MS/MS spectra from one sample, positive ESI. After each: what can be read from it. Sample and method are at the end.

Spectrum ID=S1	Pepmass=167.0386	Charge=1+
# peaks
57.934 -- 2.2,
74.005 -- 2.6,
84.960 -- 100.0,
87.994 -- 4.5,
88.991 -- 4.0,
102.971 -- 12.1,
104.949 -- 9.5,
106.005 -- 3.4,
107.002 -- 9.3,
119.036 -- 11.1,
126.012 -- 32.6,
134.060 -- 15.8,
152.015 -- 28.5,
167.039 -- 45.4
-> Composition C6H7N4S+; not identified further. Observed at 8.0 min.

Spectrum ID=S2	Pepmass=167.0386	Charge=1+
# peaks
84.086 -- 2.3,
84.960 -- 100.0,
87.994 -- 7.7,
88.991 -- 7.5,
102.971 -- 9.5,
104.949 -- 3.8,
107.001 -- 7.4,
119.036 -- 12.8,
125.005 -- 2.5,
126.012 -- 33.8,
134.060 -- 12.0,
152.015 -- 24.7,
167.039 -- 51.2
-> Composition C6H7N4S+; not identified further. Observed at 8.0 min.

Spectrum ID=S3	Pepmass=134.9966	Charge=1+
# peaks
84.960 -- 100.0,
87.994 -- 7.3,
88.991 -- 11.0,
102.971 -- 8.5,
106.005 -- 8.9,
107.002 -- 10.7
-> Probably not a sample metabolite as such: calcium adduct ion, CaC2H7O4+. (p = 0.92). Observed at 8.0 min.

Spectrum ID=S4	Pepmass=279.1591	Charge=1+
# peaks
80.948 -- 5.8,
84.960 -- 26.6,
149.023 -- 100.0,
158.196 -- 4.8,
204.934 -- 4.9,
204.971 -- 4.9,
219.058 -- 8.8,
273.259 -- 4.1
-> Likely formula C16H22O4 ([M+H]+, ion C16H23O4+). Class: Benzene and substituted derivatives. (p = 0.99). Observed at 8.0 min.
Ranked candidates for C16H22O4 [M+H]+: Dibutyl phthalate, CCCCOC(=O)c1ccccc1C(=O)OCCCC: 0.30; Diisobutyl phthalate, CC(C)COC(=O)c1ccccc1C(=O)OCC(C)C: 0.08; other: 0.62
Peak assignments: m/z 149.023 C8H5O3+ loss of C8H18O

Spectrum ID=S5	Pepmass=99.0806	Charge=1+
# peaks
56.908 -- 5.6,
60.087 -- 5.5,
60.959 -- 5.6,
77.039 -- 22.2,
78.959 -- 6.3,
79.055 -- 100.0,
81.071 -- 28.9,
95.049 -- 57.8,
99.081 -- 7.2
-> Likely formula C6H10O ([M+H]+, ion C6H11O+). Observed at 7.9 min.

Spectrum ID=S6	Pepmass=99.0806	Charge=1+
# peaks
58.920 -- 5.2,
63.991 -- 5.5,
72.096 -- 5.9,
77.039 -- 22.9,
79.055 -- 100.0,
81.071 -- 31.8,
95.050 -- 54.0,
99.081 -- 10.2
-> Likely formula C6H10O ([M+H]+, ion C6H11O+). Observed at 7.9 min.

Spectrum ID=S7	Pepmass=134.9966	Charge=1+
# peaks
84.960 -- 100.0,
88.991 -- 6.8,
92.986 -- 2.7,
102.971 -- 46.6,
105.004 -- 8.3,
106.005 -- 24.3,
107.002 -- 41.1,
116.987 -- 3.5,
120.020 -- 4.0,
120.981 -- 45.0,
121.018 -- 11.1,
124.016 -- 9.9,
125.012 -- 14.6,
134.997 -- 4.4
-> Probably not a sample metabolite as such: calcium adduct ion, CaC2H7O4+. (p = 0.91). Observed at 8.2 min.

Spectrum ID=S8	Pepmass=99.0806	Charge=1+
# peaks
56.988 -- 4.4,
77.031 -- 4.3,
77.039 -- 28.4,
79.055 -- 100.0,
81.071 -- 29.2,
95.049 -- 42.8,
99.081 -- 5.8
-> Likely formula C6H10O ([M+H]+, ion C6H11O+). Observed at 8.0 min.

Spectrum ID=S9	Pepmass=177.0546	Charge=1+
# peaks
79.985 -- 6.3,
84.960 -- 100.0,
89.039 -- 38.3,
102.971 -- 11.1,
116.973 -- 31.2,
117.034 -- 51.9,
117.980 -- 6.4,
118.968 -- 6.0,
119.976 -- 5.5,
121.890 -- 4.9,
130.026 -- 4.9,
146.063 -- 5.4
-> Likely formula C10H8O3 ([M+H]+, ion C10H9O3+). Some main peaks are unassigned, so the spectrum may be mixed. Observed at 7.9 min.

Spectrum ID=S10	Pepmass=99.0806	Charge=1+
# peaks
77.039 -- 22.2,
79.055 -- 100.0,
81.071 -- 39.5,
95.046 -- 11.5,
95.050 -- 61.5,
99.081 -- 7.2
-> Likely formula C6H10O ([M+H]+, ion C6H11O+). Observed at 8.1 min.

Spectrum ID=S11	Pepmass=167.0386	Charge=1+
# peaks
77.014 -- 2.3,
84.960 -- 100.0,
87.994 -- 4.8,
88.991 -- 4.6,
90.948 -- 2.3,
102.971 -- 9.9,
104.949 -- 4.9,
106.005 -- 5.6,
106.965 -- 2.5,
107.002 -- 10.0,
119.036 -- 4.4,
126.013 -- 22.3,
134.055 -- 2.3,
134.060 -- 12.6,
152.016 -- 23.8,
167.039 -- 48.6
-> Ion formula probably C6H7N4S+. The call may need more than this one scan. Some main peaks are unassigned, so the spectrum may be mixed. Observed at 8.1 min.

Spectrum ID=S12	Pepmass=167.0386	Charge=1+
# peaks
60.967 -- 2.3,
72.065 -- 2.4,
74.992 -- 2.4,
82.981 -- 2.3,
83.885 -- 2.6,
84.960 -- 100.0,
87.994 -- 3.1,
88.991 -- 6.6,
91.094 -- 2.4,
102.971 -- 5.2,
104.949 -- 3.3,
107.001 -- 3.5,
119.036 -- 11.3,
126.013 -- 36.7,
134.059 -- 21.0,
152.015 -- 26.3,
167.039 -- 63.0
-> Composition C6H7N4S+; not identified further. Observed at 7.9 min.

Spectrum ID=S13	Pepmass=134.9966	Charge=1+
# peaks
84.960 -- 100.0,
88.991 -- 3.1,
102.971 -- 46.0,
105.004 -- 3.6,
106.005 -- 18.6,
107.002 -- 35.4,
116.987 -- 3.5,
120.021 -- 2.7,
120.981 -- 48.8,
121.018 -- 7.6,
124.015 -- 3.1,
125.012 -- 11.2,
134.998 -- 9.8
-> Probably not a sample metabolite as such: calcium adduct ion, CaC2H7O4+. (p = 0.91). Observed at 7.9 min.

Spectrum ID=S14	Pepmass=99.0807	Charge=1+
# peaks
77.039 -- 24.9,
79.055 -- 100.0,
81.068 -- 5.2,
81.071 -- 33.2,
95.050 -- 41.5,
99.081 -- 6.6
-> Likely formula C6H10O ([M+H]+, ion C6H11O+). Observed at 8.1 min.

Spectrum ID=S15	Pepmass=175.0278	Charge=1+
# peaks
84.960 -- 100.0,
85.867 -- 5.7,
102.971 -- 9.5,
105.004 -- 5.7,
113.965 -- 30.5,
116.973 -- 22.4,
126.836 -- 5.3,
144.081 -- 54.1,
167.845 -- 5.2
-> Likely inorganic or metal-containing ion. (p = 0.80). Observed at 7.9 min.

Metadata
Acquired on: Thermo Fusion
Run details: run type: standard; material: metabolite standards
Title: THSTI Mass Spectral Library for Metabolomics
